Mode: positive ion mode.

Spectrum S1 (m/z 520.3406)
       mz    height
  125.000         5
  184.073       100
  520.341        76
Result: Ion C26H51NO7P+, likely [M+H]+ of C26H50NO7P; structure open. (p = 0.97). tR 70 s.
Annotated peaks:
  520.341 = precursor
  184.073 = C5H15NO4P+
  125.000 = C2H6O4P+

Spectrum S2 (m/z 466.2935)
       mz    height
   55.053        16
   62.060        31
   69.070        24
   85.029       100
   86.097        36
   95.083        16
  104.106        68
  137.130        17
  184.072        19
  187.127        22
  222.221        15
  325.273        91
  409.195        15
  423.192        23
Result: Best ion formula, uncertain: C22H45NO7P+. Likely class: Glycerophospholipids. (p = 0.80). tR 82 s.
Annotated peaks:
  325.273 = C20H37O3+
  222.221 = C15H28N+
  184.072 = C5H15NO4P+
  104.106 = C5H14NO+
  86.097 = C5H12N+
  85.029 = C4H5O2+
  69.070 = C5H9+
  62.060 = C2H8NO+

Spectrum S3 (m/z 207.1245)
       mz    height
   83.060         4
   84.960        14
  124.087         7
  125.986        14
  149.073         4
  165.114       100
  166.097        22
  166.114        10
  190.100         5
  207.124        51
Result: Ion C10H15N4O+, likely [M+H]+ of C10H14N4O; structure open. (p = 0.85). tR 112 s.
Annotated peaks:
  207.124 = precursor
  166.097 = C8H12N3O+ (C2H3N lost)
  165.114 = C8H13N4+ (C2H2O lost)
  124.087 = C6H10N3+ (C4H5NO lost)
  83.060 = C4H7N2+

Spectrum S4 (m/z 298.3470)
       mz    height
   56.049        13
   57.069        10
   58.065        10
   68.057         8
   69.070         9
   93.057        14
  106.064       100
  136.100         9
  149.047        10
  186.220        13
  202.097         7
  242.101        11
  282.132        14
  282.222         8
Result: Best ion formula, uncertain: C20H44N+. tR 79 s.

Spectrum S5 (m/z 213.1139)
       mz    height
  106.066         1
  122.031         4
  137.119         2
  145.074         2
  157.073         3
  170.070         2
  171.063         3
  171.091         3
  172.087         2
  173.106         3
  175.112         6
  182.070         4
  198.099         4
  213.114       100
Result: Best ion formula, uncertain: C12H13N4+. This scan alone may not settle the call. tR 63 s.

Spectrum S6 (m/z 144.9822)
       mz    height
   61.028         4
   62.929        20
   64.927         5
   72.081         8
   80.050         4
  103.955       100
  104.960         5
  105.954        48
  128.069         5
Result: Likely inorganic or metal-containing ion. (p = 0.80). tR 123 s.

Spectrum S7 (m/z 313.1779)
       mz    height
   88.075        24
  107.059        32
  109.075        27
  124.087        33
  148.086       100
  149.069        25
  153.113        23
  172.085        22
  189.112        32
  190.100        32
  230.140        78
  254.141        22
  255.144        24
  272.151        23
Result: By mass alone: 153.113 C7H13N4+, 148.086 C8H10N3+, 88.075 C4H10NO+. Candidate ion formulas, none certain: C16H21N6O+ 0.09. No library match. tR 77 s.

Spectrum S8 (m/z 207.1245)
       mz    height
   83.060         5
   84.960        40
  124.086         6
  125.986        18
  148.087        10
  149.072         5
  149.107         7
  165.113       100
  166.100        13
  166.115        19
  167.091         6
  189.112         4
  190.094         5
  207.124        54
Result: Best ion formula, uncertain: C10H15N4O+. This scan alone may not settle the call. (p = 0.89). tR 109 s.
Annotated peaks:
  207.124 = precursor
  165.113 = C8H13N4+ (C2H2O lost)
  149.107 = C9H13N2+ (CH2N2O lost)
  148.087 = C8H10N3+ (C2H5NO lost)
  124.086 = C6H10N3+ (C4H5NO lost)
  83.060 = C4H7N2+

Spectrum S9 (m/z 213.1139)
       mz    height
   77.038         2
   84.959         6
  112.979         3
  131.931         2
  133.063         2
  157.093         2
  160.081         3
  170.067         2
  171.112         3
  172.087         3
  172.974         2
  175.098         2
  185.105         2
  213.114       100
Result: Best ion formula, uncertain: C12H13N4+. This scan alone may not settle the call. tR 112 s.

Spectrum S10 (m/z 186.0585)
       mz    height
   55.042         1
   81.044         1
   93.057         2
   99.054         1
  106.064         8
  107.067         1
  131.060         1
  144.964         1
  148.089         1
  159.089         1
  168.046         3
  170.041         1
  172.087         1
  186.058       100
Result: Ion C8H12NO2S+, likely [M+H]+ of C8H11NO2S; structure open. This scan alone may not settle the call. (p = 0.93). tR 119 s.
Annotated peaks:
  186.058 = precursor
  106.064 = C7H8N+ (CH4O2S lost)
  93.057 = C6H7N+•

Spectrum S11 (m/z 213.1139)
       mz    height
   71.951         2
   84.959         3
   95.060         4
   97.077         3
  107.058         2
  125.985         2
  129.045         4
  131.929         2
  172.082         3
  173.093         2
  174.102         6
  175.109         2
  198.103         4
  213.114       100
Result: Best ion formula, uncertain: C12H13N4+. tR 61 s.

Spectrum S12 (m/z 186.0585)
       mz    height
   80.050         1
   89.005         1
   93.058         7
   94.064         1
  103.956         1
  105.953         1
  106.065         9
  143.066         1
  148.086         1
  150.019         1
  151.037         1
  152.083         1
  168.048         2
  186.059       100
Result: Ion C8H12NO2S+, likely [M+H]+ of C8H11NO2S; structure open. This scan alone may not settle the call. (p = 0.93). tR 57 s.
Annotated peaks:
  186.059 = precursor
  168.048 = C8H10NOS+ (H2O lost)
  106.065 = C7H8N+ (CH4O2S lost)
  93.058 = C6H7N+•
  89.005 = C3H5OS+ (C5H7NO lost)
  80.050 = C5H6N+

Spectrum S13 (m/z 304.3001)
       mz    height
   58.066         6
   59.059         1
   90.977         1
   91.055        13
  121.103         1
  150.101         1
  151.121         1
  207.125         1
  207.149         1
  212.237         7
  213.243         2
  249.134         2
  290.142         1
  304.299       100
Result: Best ion formula, uncertain: C21H38N+. This scan alone may not settle the call. (p = 0.83). tR 63 s.
Annotated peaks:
  304.299 = precursor
  212.237 = C14H30N+ (C7H8 lost)
  91.055 = C7H7+
  58.066 = C3H8N+

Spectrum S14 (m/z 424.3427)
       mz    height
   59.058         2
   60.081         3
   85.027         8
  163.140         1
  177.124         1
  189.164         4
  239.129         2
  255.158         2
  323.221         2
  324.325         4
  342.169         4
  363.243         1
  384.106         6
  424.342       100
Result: Best ion formula, uncertain: C25H46NO4+. (p = 0.77). tR 84 s.
Annotated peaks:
  424.342 = precursor
  324.325 = C21H42NO+
  323.221 = C19H31O4+
  255.158 = C14H23O4+
  189.164 = C14H21+
  85.027 = C4H5O2+
  60.081 = C3H10N+

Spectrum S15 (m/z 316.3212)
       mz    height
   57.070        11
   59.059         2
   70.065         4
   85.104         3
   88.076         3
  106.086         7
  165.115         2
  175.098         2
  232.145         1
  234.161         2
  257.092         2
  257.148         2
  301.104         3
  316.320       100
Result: Ion C19H42NO2+, likely [M+H]+ of C19H41NO2; structure open. (p = 0.72). tR 64 s.
Chance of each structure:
  0.18 2-[2-hydroxyethyl(pentadecyl)amino]ethanol, CCCCCCCCCCCCCCCN(CCO)CCO as [M+H]+
  0.12 Methyl stearate, CCCCCCCCCCCCCCCCCC(=O)OC as [M+NH4]+
  0.11 FA 19:0, CCCCCCCCCCCCCCCCCCC(=O)O as [M+NH4]+
  0.59 something else
Annotated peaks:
  316.320 = precursor
  106.086 = C4H12NO2+
  88.076 = C4H10NO+
  70.065 = C4H8N+
  57.070 = C4H9+

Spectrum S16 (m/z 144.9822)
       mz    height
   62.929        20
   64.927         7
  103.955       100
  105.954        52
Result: Likely inorganic or metal-containing ion. (p = 0.80). tR 120 s.

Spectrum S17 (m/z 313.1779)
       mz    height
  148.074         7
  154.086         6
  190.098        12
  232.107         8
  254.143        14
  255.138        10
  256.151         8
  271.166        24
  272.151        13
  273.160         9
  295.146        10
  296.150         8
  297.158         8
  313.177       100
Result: Mass differences fit NH3 to 296.150, C2H2O to 271.166. By mass alone: 154.086 C8H12NO2+. No formula scored well. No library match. tR 76 s.

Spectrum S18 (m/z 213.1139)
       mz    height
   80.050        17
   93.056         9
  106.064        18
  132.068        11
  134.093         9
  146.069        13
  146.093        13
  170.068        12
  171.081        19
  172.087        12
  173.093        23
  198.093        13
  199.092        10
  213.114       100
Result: Best ion formula, uncertain: C12H13N4+. tR 63 s.

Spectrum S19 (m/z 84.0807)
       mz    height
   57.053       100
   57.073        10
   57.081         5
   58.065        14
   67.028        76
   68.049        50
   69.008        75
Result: The ion is C5H10N+. This scan alone may not settle the call. Some main peaks are unassigned, so the spectrum may be mixed. tR 120 s.

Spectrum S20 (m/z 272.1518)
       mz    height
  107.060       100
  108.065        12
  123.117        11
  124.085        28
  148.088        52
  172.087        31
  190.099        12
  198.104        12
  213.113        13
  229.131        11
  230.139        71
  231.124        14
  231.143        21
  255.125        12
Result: Mass differences fit NH3 to 255.125, C2H2O to 230.139. Candidate ion formulas, none certain: C14H18N5O+ 0.63. If right, neutral C14H17N5O, [M+H]+. Under C14H18N5O+: assigned ions: 231.124 C12H15N4O+, 230.139 C12H16N5+, 213.113 C12H13N4+, 172.087 C10H10N3+, 123.117 C9H15+, 107.060 C6H7N2+. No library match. tR 126 s.

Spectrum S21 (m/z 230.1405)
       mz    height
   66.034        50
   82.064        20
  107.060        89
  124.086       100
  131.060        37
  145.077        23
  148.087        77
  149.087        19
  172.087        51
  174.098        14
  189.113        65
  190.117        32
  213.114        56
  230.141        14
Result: Best ion formula, uncertain: C12H16N5+. (p = 0.79). tR 86 s.
Annotated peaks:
  230.141 = precursor
  213.114 = C12H13N4+ (NH3 lost)
  189.113 = C10H13N4+ (C2H3N lost)
  172.087 = C10H10N3+ (C2H6N2 lost)
  148.087 = C8H10N3+ (C4H6N2 lost)
  131.060 = C8H7N2+ (C4H9N3 lost)
  124.086 = C6H10N3+
  107.060 = C6H7N2+
  82.064 = C5H8N+
  66.034 = C4H4N+

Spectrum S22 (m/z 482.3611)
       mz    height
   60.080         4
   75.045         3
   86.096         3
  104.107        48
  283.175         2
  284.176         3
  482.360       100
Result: Likely the lipid LPC O-16:0 (C24H52NO6P, [M+H]+). This scan alone may not settle the call. (p = 0.85). tR 107 s.
Annotated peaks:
  482.360 = precursor
  104.107 = C5H14NO+
  86.096 = C5H12N+
  60.080 = C3H10N+

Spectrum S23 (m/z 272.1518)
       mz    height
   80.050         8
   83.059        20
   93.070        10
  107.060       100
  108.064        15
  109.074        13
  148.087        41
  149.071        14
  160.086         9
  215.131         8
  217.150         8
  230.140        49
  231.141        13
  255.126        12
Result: Mass differences fit C2H2O to 230.140. Candidate ion formulas, none certain: C14H18N5O+ 0.72. If right, neutral C14H17N5O, [M+H]+. Under C14H18N5O+: main product ions: 230.140 C12H16N5+, 160.086 C9H10N3+, 149.071 C8H9N2O+, 148.087 C8H10N3+, 107.060 C6H7N2+, 93.070 C7H9+, 83.059 C4H7N2+, 80.050 C5H6N+. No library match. tR 97 s.

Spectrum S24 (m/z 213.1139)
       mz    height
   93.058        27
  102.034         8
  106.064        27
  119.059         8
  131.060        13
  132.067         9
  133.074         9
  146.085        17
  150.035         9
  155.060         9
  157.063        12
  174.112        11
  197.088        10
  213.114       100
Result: Ion C12H13N4+, likely [M+H]+ of C12H12N4; structure open. This scan alone may not settle the call. (p = 0.72). tR 113 s.
Annotated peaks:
  213.114 = precursor
  157.063 = C9H7N3+•
  155.060 = C10H7N2+ (C2H6N2 lost)
  132.067 = C8H8N2+•
  131.060 = C8H7N2+ (C4H6N2 lost)
  106.064 = C7H8N+
  102.034 = C7H4N+
  93.058 = C6H7N+•

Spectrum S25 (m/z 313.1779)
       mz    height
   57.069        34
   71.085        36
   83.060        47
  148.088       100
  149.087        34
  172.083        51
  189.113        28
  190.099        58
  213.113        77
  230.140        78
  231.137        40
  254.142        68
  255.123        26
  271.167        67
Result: By mass alone: 83.060 C4H7N2+, 71.085 C5H11+, 57.069 C4H9+. No formula scored well. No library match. tR 79 s.

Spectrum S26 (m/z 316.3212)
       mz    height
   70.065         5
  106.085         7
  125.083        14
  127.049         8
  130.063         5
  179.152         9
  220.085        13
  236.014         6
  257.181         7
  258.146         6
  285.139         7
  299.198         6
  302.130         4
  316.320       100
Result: Best ion formula, uncertain: C19H42NO2+. This scan alone may not settle the call. tR 66 s.

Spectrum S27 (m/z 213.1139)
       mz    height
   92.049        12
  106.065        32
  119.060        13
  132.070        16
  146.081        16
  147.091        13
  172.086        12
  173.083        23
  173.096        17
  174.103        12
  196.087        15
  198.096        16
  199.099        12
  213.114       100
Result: Best ion formula, uncertain: C12H13N4+. (p = 0.77). tR 115 s.
Annotated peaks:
  213.114 = precursor
  196.087 = C12H10N3+ (NH3 lost)
  174.103 = C10H12N3+ (C2HN lost)
  173.083 = C9H9N4+ (C3H4 lost)
  172.086 = C10H10N3+ (C2H3N lost)
  147.091 = C9H11N2+ (C3H2N2 lost)
  119.060 = C7H7N2+ (C5H6N2 lost)
  106.065 = C7H8N+
  92.049 = C6H6N+

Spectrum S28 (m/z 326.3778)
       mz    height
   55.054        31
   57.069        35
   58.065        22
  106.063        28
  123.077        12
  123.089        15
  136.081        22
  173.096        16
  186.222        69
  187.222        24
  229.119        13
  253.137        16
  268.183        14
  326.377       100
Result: Tentatively Didecyl-dimethylammonium, CCCCCCCCCC[N+](C)(C)CCCCCCCCCC or a related isomer (C22H48N, [M]+). tR 110 s.

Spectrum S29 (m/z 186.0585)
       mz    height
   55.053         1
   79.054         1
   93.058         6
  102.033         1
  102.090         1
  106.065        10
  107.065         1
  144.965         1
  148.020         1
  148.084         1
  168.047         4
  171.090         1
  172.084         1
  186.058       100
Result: Ion C8H12NO2S+, likely [M+H]+ of C8H11NO2S; structure open. (p = 0.90). tR 92 s.
Annotated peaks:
  186.058 = precursor
  168.047 = C8H10NOS+ (H2O lost)
  106.065 = C7H8N+ (CH4O2S lost)
  102.033 = C7H4N+ (CH8O2S lost)
  93.058 = C6H7N+•
  79.054 = C6H7+
  55.053 = C4H7+

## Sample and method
Study design: Metabolite profiles of mouse gastric antrum and corpus tissue are compared with their isolated glands. The design supports comparing antrum with corpus, and each tissue with its isolated glands.
Method: lipidomics CSH positive MS/MS
Run type: pooled QC
Project: Metabolomics Workbench ST000354 - GNPS - Metabolite comparison of mouse gastric tissue and glands
Repository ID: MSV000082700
